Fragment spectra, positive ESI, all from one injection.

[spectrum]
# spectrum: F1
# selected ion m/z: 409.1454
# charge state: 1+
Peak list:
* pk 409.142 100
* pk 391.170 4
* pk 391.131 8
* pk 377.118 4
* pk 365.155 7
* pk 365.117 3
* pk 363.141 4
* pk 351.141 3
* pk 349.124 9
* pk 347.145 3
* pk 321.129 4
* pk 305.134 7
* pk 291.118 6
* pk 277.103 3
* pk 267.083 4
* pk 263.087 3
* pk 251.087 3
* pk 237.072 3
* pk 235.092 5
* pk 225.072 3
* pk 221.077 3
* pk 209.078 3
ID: Mass differences fit CH4O to 377.118, CO2 to 365.155, C2H4O2 to 349.124, C6H10O4 to 263.087. No formula scored well. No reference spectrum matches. RT 4.4 min.

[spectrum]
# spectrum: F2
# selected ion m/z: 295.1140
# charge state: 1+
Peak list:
* pk 295.113 100 precursor
* pk 277.139 4
* pk 277.106 4
* pk 263.088 4 C12H16NaO5+
* pk 259.131 2
* pk 251.123 2 C12H20NaO4+
* pk 249.109 5 C12H18NaO4+
* pk 237.108 2 C11H18NaO4+
* pk 235.130 2
* pk 235.093 14 C11H16NaO4+
* pk 233.150 2
* pk 231.101 2
* pk 217.085 1 C13H13O3+
* pk 209.078 2 C9H14NaO4+
* pk 207.099 1
* pk 197.041 4 C7H10NaO5+
* pk 195.062 4 C8H12NaO4+
* pk 193.084 2
* pk 179.069 3 C10H11O3+
* pk 177.088 2 C9H14NaO2+
* pk 167.030 1 C6H8NaO4+
* pk 139.036 2 C5H8NaO3+
ID: Ion formula probably C13H20NaO6+. Confidence 0.63. RT 4.5 min.

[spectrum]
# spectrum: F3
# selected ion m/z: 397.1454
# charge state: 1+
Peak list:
* pk 397.143 100 precursor
* pk 379.170 4
* pk 379.133 6
* pk 365.117 7
* pk 353.155 4 C16H26NaO7+
* pk 337.123 5
* pk 337.087 3 C14H18NaO8+
* pk 293.097 4
* pk 281.098 4 C12H18NaO6+
* pk 279.119 5 C13H20NaO5+
* pk 267.082 5 C11H16NaO6+
* pk 265.102 4
* pk 253.066 4 C10H14NaO6+
* pk 251.087 4
* pk 239.089 6 C12H15O5+
* pk 225.071 4
* pk 223.093 3 C10H16NaO4+
* pk 221.078 4 C10H14NaO4+
* pk 211.056 4
* pk 209.078 5 C9H14NaO4+
* pk 195.061 4 C8H12NaO4+
* pk 193.083 4 C9H14NaO3+
ID: Ion formula probably C17H26NaO9+. Confidence 0.83. RT 4.5 min.

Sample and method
Source given for the study: environmental samples
Acquired on: LTQ Orbitrap Elite
Run details: material: sea spray aerosol on filter
Project: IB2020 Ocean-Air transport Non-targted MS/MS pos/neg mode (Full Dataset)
